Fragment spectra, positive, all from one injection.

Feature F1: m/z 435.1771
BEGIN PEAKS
417.1586,0.282
371.1926,0.053
343.1280,0.256 <C15H21NO8+•>
325.1145,0.097
269.0925,0.131 <C15H13N2O3+>
225.1046,0.100
157.1016,0.055 <C12H13+>
150.0553,0.170 <C8H8NO2+>
132.0447,0.768 <C8H6NO+>
119.0860,0.057 <C9H11+>
109.0653,0.052 <C7H9O+>
106.0656,0.286 <C7H8N+>
93.0552,1.000 <C3H9O3+>
75.0448,0.497 <C3H7O2+>
END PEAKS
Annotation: Likely formula C21H26N2O8 ([M+H]+, ion C21H27N2O8+). Likely class: Benzene and substituted derivatives. A better scan would help confirm this. RT = 5.5 min.
Possible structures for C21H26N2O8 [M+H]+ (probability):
0.15 O=C(Nc1ccc(Cc2ccc(NC(=O)OCC(O)CO)cc2)cc1)OCC(O)CO (in silico)
0.85 not listed

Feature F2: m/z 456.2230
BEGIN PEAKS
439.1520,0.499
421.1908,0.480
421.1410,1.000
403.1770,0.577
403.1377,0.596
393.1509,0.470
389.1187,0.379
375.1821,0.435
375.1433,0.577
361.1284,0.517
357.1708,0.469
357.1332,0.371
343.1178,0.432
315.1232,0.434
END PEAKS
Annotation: Likely formula C22H30O9 ([M+NH4]+, ion C22H34NO9+). RT = 5.4 min

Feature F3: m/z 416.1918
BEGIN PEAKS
399.1674,0.185 <C19H27O9+ (loss of NH3)>
398.2697,1.000
381.1565,0.527 <C19H25O8+ (loss of H2O + NH3)>
363.1456,0.399 <C19H23O7+ (loss of 2 H2O + NH3)>
353.1616,0.254 <C18H25O7+ (loss of CH5NO2)>
349.1302,0.245 <C18H21O7+ (loss of CH9NO2)>
335.1507,0.343 <C18H23O6+ (loss of CH7NO3)>
321.1353,0.250 <C17H21O6+ (loss of C2H9NO3)>
317.1400,0.242 <C18H21O5+ (loss of CH9NO4)>
303.1245,0.264 <C17H19O5+>
289.1450,0.185 <C17H21O4+>
275.1291,0.216 <C16H19O4+>
274.2167,0.697
190.1591,0.662 <C13H20N+>
END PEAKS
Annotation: Composition C19H30NO9+; not identified further. RT = 5.4 min

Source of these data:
Source given for the study: environmental samples
Mass spectrometer: Q Exactive
Extract: solid-phase extraction, PPL cartridge
Setting: California Current Ecosystem, open ocean
Material: seawater dissolved organic matter
Dataset: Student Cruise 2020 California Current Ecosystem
Tags: DOM, Ocean, CCE
